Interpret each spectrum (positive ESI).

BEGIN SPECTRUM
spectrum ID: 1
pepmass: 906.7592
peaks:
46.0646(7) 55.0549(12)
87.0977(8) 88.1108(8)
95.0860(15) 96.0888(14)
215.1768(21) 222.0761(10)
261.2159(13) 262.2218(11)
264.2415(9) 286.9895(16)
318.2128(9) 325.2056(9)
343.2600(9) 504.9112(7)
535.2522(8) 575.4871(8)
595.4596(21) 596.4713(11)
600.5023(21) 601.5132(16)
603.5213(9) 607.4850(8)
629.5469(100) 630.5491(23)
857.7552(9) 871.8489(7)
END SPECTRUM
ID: Best ion formula, uncertain: C58H100NO6+. Estimated probability 0.57.
Peak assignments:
- m/z 629.5469 C41H73O4+
- m/z 600.5023 C38H66NO4+
- m/z 595.4596 C38H61NO4+•
- m/z 222.0761 C11H12NO4+
- m/z 95.0860 C7H11+
- m/z 55.0549 C4H7+

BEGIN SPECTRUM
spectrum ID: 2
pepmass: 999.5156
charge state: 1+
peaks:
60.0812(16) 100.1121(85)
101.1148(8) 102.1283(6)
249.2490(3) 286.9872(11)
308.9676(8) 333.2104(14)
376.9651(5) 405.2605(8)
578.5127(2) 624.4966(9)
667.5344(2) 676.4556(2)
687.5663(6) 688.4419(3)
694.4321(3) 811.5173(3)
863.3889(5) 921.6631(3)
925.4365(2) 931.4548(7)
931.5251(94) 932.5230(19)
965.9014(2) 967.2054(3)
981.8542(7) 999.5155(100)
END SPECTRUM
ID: Low-mass fragments fit 102.1283 C6H16N+, 100.1121 C6H14N+, 60.0812 C3H10N+.

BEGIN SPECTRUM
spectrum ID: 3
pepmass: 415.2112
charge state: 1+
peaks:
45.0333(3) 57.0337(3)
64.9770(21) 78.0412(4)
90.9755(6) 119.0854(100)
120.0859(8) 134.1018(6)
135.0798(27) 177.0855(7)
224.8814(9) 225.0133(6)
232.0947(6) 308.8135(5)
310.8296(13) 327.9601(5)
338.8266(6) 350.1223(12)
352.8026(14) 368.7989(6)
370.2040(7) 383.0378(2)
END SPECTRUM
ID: Ion C24H31O6+, likely [M+H]+ of C24H30O6; structure open. Estimated probability 0.80.
Peak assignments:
- m/z 135.0798 C9H11O+
- m/z 119.0854 C9H11+

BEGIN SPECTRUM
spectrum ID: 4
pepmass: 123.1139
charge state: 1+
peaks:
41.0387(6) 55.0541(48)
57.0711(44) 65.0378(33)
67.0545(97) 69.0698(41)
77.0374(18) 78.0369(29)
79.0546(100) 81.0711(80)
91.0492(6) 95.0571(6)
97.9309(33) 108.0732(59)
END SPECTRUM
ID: No confident match or formula.

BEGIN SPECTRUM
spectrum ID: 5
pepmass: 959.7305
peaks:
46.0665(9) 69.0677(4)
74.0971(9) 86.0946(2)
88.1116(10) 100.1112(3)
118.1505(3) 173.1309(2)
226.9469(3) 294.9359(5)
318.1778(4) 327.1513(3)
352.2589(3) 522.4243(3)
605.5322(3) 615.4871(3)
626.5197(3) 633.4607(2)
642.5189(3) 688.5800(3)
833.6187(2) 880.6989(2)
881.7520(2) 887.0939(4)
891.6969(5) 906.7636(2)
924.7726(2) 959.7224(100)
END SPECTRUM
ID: Low-mass fragments fit 100.1112 C6H14N+, 88.1116 C5H14N+, 74.0971 C4H12N+.

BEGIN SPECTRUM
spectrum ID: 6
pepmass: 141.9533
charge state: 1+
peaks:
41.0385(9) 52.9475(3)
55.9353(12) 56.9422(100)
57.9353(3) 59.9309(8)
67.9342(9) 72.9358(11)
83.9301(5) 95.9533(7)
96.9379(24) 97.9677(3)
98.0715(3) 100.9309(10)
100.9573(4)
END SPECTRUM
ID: Likely inorganic or metal-containing ion. Estimated probability 0.80.

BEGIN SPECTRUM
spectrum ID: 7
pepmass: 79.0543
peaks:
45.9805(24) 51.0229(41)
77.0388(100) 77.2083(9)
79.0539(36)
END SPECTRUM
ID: Ion formula C6H7+; adduct and structure open.

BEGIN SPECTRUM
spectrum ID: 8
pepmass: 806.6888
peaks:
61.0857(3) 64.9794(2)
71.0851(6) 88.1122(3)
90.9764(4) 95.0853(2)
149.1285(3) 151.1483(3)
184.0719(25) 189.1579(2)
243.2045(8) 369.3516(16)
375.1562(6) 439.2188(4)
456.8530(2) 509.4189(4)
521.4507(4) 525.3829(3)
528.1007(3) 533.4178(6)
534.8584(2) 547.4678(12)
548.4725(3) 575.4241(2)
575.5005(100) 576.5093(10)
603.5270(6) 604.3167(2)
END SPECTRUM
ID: Best ion formula, uncertain: C49H92NO7+. Estimated probability 0.51.
Peak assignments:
- m/z 576.5093 C37H68O4+•
- m/z 575.5005 C37H67O4+
- m/z 547.4678 C35H63O4+
- m/z 533.4178 C33H57O5+
- m/z 509.4189 C31H57O5+
- m/z 369.3516 C27H45+
- m/z 184.0719 C9H12O4+•
- m/z 71.0851 C5H11+

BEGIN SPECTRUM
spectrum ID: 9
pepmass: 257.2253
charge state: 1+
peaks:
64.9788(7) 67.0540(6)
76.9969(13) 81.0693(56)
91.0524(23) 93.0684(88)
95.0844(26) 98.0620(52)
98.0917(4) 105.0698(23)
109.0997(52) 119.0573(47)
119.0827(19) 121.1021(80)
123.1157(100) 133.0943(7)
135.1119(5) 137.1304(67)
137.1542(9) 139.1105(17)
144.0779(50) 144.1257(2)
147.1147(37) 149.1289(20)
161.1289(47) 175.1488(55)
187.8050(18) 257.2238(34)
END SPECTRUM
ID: Best ion formula, uncertain: C19H29+.

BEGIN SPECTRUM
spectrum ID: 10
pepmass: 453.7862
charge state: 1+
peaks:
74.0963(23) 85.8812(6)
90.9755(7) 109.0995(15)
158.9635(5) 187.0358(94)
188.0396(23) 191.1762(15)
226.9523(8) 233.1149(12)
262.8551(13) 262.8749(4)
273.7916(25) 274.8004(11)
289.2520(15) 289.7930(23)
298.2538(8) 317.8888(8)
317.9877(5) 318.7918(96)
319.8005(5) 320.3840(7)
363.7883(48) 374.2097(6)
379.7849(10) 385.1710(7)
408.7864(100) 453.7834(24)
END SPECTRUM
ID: Likely inorganic or metal-containing ion. Estimated probability 0.80.

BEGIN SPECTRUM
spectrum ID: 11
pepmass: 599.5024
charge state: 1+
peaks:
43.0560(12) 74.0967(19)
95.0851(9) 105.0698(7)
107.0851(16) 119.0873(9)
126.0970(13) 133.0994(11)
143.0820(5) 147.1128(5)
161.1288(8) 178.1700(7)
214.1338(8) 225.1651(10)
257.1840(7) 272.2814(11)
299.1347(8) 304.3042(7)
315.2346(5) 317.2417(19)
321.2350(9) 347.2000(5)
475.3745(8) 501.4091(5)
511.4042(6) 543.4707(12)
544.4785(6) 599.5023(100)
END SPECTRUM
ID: Low-mass fragments fit 107.0851 C8H11+, 105.0698 C8H9+, 95.0851 C7H11+, 74.0967 C4H12N+.

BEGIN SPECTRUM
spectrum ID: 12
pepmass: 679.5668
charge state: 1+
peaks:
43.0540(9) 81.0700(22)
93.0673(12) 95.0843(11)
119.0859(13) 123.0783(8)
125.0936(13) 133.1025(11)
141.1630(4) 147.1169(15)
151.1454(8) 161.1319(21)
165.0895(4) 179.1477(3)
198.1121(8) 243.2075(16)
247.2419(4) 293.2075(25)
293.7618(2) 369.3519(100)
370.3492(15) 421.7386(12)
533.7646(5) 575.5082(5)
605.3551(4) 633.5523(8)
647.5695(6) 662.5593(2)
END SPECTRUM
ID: Best ion formula, uncertain: C45H75O4+. Estimated probability 0.58.
Peak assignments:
- m/z 369.3519 C27H45+
- m/z 247.2419 C18H31+
- m/z 161.1319 C12H17+
- m/z 147.1169 C11H15+
- m/z 119.0859 C9H11+
- m/z 95.0843 C7H11+
- m/z 81.0700 C6H9+
- m/z 43.0540 C3H7+

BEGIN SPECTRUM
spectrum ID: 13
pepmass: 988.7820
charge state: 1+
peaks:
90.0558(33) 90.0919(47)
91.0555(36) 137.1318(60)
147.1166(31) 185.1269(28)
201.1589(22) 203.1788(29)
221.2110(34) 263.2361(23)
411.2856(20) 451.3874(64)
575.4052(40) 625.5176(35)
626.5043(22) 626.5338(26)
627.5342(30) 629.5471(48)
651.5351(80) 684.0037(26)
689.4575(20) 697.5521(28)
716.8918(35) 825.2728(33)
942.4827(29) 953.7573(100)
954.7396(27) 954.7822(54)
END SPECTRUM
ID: Low-mass fragments fit 147.1166 C11H15+, 137.1318 C10H17+, 90.0919 C4H12NO+, 90.0558 C3H8NO2+.

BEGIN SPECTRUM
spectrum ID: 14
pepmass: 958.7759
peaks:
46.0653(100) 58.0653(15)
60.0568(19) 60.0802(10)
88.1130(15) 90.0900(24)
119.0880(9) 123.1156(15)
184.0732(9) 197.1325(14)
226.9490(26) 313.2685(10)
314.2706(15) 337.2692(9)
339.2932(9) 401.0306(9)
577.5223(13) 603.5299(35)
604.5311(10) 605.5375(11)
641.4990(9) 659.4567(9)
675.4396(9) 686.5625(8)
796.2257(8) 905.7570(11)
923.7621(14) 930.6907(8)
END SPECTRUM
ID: Low-mass fragments fit 88.1130 C5H14N+, 60.0802 C3H10N+, 58.0653 C3H8N+, 46.0653 C2H8N+.

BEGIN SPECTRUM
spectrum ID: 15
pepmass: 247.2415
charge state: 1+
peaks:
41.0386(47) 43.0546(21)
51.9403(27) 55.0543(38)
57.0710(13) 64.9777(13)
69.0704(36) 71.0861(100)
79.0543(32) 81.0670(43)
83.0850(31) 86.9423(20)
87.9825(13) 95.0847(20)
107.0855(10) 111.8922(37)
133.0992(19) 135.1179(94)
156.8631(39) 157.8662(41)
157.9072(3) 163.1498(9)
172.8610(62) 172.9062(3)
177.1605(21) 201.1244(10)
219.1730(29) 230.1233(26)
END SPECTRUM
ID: Best ion formula, uncertain: C18H31+.

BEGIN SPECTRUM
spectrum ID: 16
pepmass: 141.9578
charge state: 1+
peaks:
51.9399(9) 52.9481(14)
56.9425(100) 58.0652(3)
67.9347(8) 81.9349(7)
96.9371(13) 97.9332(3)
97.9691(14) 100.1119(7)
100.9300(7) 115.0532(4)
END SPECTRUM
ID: Likely inorganic or metal-containing ion. Estimated probability 0.80.

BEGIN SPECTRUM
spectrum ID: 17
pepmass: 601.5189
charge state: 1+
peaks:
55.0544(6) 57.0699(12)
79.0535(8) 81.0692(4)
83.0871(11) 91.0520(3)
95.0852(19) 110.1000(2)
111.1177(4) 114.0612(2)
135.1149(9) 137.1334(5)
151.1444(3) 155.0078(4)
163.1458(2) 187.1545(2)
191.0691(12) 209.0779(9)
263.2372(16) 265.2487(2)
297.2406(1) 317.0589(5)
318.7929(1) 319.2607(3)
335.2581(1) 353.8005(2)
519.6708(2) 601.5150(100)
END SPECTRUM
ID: Best ion formula, uncertain: C39H69O4+.
Peak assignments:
- m/z 601.5150 C39H69O4+ precursor
- m/z 335.2581 C21H35O3+
- m/z 319.2607 C21H35O2+
- m/z 297.2406 C18H33O3+
- m/z 263.2372 C18H31O+
- m/z 191.0691 C11H11O3+
- m/z 137.1334 C10H17+
- m/z 111.1177 C8H15+
- m/z 95.0852 C7H11+
- m/z 81.0692 C6H9+
- m/z 79.0535 C6H7+
- m/z 57.0699 C4H9+
- m/z 55.0544 C4H7+

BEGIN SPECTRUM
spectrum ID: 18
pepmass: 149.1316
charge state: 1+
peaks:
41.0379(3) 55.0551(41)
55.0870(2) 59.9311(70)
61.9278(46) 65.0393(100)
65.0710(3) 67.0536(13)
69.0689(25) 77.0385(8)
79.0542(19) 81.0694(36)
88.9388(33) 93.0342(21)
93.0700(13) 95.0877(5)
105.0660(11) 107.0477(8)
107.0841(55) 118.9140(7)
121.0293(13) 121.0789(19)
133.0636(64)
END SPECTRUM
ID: Best ion formula, uncertain: C11H17+. This spectrum alone may not be enough to confirm it.

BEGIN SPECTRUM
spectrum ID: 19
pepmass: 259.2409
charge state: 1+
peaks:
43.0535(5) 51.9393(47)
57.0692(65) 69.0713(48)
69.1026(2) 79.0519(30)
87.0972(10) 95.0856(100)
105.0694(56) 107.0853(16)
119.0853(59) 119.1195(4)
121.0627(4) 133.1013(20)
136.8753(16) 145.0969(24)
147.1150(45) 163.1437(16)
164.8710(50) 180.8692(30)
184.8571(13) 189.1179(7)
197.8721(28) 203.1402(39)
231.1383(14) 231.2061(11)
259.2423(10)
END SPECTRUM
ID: Best ion formula, uncertain: C19H31+.

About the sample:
Sample origin: Homo sapiens
MS platform: 6545 Q-TOF LC/MS
Study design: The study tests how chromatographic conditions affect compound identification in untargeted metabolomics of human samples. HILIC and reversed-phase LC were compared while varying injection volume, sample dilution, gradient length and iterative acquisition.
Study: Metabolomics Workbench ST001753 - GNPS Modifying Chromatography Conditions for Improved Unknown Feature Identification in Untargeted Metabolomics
